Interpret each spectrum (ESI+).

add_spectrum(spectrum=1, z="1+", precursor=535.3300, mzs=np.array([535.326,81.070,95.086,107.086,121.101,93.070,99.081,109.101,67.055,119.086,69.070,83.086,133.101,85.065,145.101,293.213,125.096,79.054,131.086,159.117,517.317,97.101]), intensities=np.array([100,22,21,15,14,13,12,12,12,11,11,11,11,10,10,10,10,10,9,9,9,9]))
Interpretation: Fragments with one fitting formula: 159.117 C12H15+, 145.101 C11H13+, 131.086 C10H11+, 119.086 C9H11+, 109.101 C8H13+, 107.086 C8H11+, 97.101 C7H13+, 95.086 C7H11+, 93.070 C7H9+, 83.086 C6H11+, 81.070 C6H9+, 79.054 C6H7+, 69.070 C5H9+, 67.055 C5H7+. Tentative formulas, best first: C27H51O8S+ (100% of fragment height); C36H43N2O2+ (96% of fragment height). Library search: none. tR 4.4 min.

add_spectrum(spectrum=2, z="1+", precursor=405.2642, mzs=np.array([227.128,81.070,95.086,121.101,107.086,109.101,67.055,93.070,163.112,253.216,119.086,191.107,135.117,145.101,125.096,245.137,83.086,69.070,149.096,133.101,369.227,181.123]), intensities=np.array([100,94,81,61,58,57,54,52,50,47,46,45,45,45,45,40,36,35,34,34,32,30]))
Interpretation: Tentative composition C24H37O5+. A better scan would help confirm this. Estimated probability 0.82. tR 4.4 min.
Annotated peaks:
- 253.216 C16H29O2+
- 245.137 C12H21O5+
- 227.128 C12H19O4+
- 191.107 C12H15O2+
- 181.123 C11H17O2+
- 163.112 C11H15O+
- 149.096 C10H13O+
- 145.101 C11H13+
- 125.096 C8H13O+
- 119.086 C9H11+
- 109.101 C8H13+
- 107.086 C8H11+
- 95.086 C7H11+
- 93.070 C7H9+
- 83.086 C6H11+
- 81.070 C6H9+
- 69.070 C5H9+
- 67.055 C5H7+

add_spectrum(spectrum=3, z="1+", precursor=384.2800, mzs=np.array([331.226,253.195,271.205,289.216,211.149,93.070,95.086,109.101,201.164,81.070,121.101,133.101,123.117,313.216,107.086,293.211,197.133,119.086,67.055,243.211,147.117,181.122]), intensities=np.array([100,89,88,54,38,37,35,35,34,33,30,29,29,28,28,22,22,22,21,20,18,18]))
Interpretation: Fragments with one fitting formula: 147.117 C11H15+, 123.117 C9H15+, 119.086 C9H11+, 109.101 C8H13+, 107.086 C8H11+, 95.086 C7H11+, 93.070 C7H9+, 81.070 C6H9+, 67.055 C5H7+. Formula: undetermined. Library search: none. tR 4.4 min.

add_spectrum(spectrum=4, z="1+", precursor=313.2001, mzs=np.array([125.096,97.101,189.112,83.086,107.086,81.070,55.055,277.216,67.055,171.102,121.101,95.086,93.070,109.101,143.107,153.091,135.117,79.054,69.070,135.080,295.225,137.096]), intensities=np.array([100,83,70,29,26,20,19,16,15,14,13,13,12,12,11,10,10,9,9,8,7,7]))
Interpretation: Tentative composition C17H29O5+. Estimated probability 0.88. tR 4.4 min.
Annotated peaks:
- 189.112 C9H17O4+
- 171.102 C9H15O3+
- 153.091 C9H13O2+
- 143.107 C8H15O2+
- 137.096 C9H13O+
- 135.080 C9H11O+
- 125.096 C8H13O+
- 109.101 C8H13+
- 107.086 C8H11+
- 97.101 C7H13+
- 95.086 C7H11+
- 93.070 C7H9+
- 83.086 C6H11+
- 81.070 C6H9+
- 79.054 C6H7+
- 69.070 C5H9+
- 67.055 C5H7+
- 55.055 C4H7+

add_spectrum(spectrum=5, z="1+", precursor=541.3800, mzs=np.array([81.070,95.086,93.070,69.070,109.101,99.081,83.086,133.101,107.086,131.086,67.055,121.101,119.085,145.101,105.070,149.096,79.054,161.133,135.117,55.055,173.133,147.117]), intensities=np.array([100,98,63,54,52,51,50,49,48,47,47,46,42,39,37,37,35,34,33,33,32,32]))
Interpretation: Fragments with one fitting formula: 173.133 C13H17+, 161.133 C12H17+, 147.117 C11H15+, 145.101 C11H13+, 131.086 C10H11+, 119.085 C9H11+, 109.101 C8H13+, 107.086 C8H11+, 105.070 C8H9+, 95.086 C7H11+, 93.070 C7H9+, 83.086 C6H11+, 81.070 C6H9+, 79.054 C6H7+, 69.070 C5H9+, 67.055 C5H7+, 55.055 C4H7+. Formula: undetermined. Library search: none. tR 4.4 min.

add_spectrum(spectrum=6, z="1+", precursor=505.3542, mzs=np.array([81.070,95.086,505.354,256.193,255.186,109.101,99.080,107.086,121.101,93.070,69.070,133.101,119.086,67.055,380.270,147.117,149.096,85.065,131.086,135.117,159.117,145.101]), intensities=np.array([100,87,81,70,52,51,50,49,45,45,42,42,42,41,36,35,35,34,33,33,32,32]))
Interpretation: Tentative composition C30H49O6+. Estimated probability 0.70. tR 4.4 min.
Annotated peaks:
- 505.354 C30H49O6+ precursor
- 159.117 C12H15+
- 149.096 C10H13O+
- 147.117 C11H15+
- 145.101 C11H13+
- 131.086 C10H11+
- 119.086 C9H11+
- 109.101 C8H13+
- 107.086 C8H11+
- 99.080 C6H11O+
- 95.086 C7H11+
- 93.070 C7H9+
- 85.065 C5H9O+
- 81.070 C6H9+
- 69.070 C5H9+
- 67.055 C5H7+

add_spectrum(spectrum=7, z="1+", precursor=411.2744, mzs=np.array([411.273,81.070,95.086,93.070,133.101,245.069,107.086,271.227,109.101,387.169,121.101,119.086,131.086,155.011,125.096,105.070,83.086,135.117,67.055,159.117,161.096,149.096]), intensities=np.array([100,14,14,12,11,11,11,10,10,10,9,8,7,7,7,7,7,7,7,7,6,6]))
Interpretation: Ion formula C23H39O6+; adduct and structure open. A better scan would help confirm this. Estimated probability 0.93. tR 4.4 min.
Annotated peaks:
- 411.273 C23H39O6+ precursor
- 271.227 C16H31O3+
- 161.096 C11H13O+
- 159.117 C12H15+
- 149.096 C10H13O+
- 131.086 C10H11+
- 125.096 C8H13O+
- 119.086 C9H11+
- 109.101 C8H13+
- 107.086 C8H11+
- 105.070 C8H9+
- 95.086 C7H11+
- 93.070 C7H9+
- 83.086 C6H11+
- 81.070 C6H9+
- 67.055 C5H7+

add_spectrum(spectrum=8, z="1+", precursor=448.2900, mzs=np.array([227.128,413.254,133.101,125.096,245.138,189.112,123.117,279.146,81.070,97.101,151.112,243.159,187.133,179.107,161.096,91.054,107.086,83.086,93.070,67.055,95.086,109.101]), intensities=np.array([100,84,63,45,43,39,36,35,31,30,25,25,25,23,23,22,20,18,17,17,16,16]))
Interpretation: Tentative composition C22H42NO8+. tR 4.4 min.
Annotated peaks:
- 413.254 C22H37O7+ (loss of H2O + NH3)
- 245.138 C12H21O5+
- 243.159 C13H23O4+
- 227.128 C12H19O4+
- 189.112 C9H17O4+
- 187.133 C10H19O3+
- 179.107 C11H15O2+
- 161.096 C11H13O+
- 151.112 C10H15O+
- 125.096 C8H13O+
- 123.117 C9H15+
- 109.101 C8H13+
- 107.086 C8H11+
- 97.101 C7H13+
- 95.086 C7H11+
- 93.070 C7H9+
- 91.054 C7H7+
- 83.086 C6H11+
- 81.070 C6H9+
- 67.055 C5H7+

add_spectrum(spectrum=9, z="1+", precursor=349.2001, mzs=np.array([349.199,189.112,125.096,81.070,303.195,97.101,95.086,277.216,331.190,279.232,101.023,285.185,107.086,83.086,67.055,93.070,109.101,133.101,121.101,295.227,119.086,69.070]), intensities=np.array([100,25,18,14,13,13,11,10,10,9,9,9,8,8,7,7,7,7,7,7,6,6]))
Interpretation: Tentative composition C18H30NaO5+. Estimated probability 0.77. tR 4.5 min.
Annotated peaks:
- 349.199 C18H30NaO5+ precursor
- 331.190 C18H28NaO4+ (loss of H2O)
- 303.195 C17H28NaO3+ (loss of CH2O2)
- 189.112 C9H17O4+
- 125.096 C8H13O+
- 119.086 C9H11+
- 109.101 C8H13+
- 107.086 C8H11+
- 101.023 C4H5O3+
- 97.101 C7H13+
- 95.086 C7H11+
- 93.070 C7H9+
- 83.086 C6H11+
- 81.070 C6H9+
- 69.070 C5H9+
- 67.055 C5H7+

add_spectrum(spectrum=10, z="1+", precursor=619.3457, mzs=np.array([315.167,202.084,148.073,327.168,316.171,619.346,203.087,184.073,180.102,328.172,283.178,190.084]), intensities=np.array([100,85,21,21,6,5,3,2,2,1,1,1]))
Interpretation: Likely Stercobilinogen, CCC1C(=O)NC(Cc2[nH]c(Cc3[nH]c(CC4NC(=O)C(C)C4CC)c(C)c3CCC(=O)O)c(CCC(=O)O)c2C)C1C (C33H48N4O6, [M+Na]+). Estimated probability 0.77. tR 4.5 min.
Chance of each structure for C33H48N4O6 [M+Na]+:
- Stercobilinogen, CCC1C(=O)NC(Cc2[nH]c(Cc3[nH]c(CC4NC(=O)C(C)C4CC)c(C)c3CCC(=O)O)c(CCC(=O)O)c2C)C1C (0.77)
- none of these (0.23)
Annotated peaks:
- 619.346 C33H48N4NaO6+ precursor
- 202.084 C10H13NNaO2+
- 148.073 C7H11NNaO+

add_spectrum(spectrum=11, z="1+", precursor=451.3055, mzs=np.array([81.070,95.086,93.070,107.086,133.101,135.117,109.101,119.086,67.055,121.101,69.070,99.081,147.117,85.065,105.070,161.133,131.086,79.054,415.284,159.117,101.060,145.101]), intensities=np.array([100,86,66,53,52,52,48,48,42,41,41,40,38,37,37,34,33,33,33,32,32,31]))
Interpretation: Ion C26H43O6+, likely [M+H]+ of C26H42O6; structure open. Estimated probability 0.70. tR 4.5 min.
Annotated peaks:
- 415.284 C26H39O4+ (loss of 2 H2O)
- 161.133 C12H17+
- 159.117 C12H15+
- 147.117 C11H15+
- 145.101 C11H13+
- 131.086 C10H11+
- 119.086 C9H11+
- 109.101 C8H13+
- 107.086 C8H11+
- 105.070 C8H9+
- 101.060 C5H9O2+
- 99.081 C6H11O+
- 95.086 C7H11+
- 93.070 C7H9+
- 85.065 C5H9O+
- 81.070 C6H9+
- 79.054 C6H7+
- 69.070 C5H9+
- 67.055 C5H7+

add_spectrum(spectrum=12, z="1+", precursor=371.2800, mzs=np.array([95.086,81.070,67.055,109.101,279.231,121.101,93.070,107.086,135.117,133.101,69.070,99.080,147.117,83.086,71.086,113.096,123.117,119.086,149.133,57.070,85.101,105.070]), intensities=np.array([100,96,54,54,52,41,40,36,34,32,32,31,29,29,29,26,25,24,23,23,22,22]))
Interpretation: Ion C21H39O5+, likely [M+H]+ of C21H38O5; structure open. Estimated probability 0.72. tR 4.5 min.
Annotated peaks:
- 279.231 C18H31O2+ (loss of C3H8O3)
- 149.133 C11H17+
- 147.117 C11H15+
- 123.117 C9H15+
- 119.086 C9H11+
- 113.096 C7H13O+
- 109.101 C8H13+
- 107.086 C8H11+
- 105.070 C8H9+
- 99.080 C6H11O+
- 95.086 C7H11+
- 93.070 C7H9+
- 85.101 C6H13+
- 83.086 C6H11+
- 81.070 C6H9+
- 71.086 C5H11+
- 69.070 C5H9+
- 67.055 C5H7+
- 57.070 C4H9+

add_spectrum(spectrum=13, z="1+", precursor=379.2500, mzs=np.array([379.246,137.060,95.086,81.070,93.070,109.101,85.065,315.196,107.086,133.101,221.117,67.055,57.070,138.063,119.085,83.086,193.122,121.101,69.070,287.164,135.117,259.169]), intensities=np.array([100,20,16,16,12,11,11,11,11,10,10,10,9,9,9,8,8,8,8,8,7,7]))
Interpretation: Tentative composition C22H35O5+. Estimated probability 0.78. tR 4.5 min.
Annotated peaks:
- 379.246 C22H35O5+ precursor
- 315.196 C20H27O3+ (loss of C2H8O2)
- 259.169 C17H23O2+
- 221.117 C13H17O3+
- 193.122 C12H17O2+
- 137.060 C8H9O2+
- 119.085 C9H11+
- 109.101 C8H13+
- 107.086 C8H11+
- 95.086 C7H11+
- 93.070 C7H9+
- 85.065 C5H9O+
- 83.086 C6H11+
- 81.070 C6H9+
- 69.070 C5H9+
- 67.055 C5H7+
- 57.070 C4H9+

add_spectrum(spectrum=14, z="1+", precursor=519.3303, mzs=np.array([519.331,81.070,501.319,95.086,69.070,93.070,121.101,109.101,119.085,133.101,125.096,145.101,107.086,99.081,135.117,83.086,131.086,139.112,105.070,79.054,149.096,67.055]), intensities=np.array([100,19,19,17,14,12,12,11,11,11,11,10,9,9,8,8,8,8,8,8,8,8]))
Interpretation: Ion C30H47O7+, likely [M+H]+ of C30H46O7; structure open. Estimated probability 0.85. tR 4.5 min.
Chance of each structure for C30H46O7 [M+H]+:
- Cucurbitacin F, CC(C)(O)C=CC(=O)C(C)(O)C1C(O)CC2(C)C3CC=C4C(CC(O)C(O)C4(C)C)C3(C)C(=O)CC12C (0.41)
- none of these (0.59)
Annotated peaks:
- 519.331 C30H47O7+ precursor
- 501.319 C30H45O6+ (loss of H2O)
- 149.096 C10H13O+
- 145.101 C11H13+
- 139.112 C9H15O+
- 131.086 C10H11+
- 125.096 C8H13O+
- 119.085 C9H11+
- 109.101 C8H13+
- 107.086 C8H11+
- 105.070 C8H9+
- 99.081 C6H11O+
- 95.086 C7H11+
- 93.070 C7H9+
- 83.086 C6H11+
- 81.070 C6H9+
- 79.054 C6H7+
- 69.070 C5H9+
- 67.055 C5H7+

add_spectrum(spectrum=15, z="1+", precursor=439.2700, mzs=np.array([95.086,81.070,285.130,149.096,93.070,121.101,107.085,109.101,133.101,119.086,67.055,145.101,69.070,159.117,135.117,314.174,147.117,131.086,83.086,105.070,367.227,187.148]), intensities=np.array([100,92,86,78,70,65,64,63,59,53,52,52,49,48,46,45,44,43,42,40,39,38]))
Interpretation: Tentative composition C24H39O7+. Estimated probability 0.77. tR 4.5 min.
Annotated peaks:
- 367.227 C24H31O3+ (loss of H8O4)
- 314.174 C16H26O6+•
- 187.148 C14H19+
- 159.117 C12H15+
- 149.096 C10H13O+
- 147.117 C11H15+
- 145.101 C11H13+
- 131.086 C10H11+
- 119.086 C9H11+
- 109.101 C8H13+
- 107.085 C8H11+
- 105.070 C8H9+
- 95.086 C7H11+
- 93.070 C7H9+
- 83.086 C6H11+
- 81.070 C6H9+
- 69.070 C5H9+
- 67.055 C5H7+

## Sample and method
Organism or sample type: Homo sapiens
Instrument: Q Exactive
Preparation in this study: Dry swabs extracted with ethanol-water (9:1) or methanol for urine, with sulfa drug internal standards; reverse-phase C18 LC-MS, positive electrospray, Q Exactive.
Extract: ethanol-water (9:1)
Clinical group: healthy
Method: C18 positive ESI, Q Exactive
Material: feces
Title: Amerindians UrbanizationGradient
Keywords: feces, urine, skin, urban
MassIVE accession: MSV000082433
